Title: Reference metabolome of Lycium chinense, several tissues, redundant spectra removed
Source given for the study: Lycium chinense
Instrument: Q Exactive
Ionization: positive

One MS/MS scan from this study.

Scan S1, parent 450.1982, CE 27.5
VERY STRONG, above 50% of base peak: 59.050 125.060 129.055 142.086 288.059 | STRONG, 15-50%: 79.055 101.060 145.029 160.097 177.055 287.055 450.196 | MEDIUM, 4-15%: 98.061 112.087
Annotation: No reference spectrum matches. No confident formula. By mass alone: 160.097 C7H14NO3+, 142.086 C7H12NO2+, 129.055 C6H9O3+, 125.060 C7H9O2+, 112.087 C5H10N3+, 101.060 C5H9O2+, 98.061 C5H8NO+, 79.055 C6H7+.
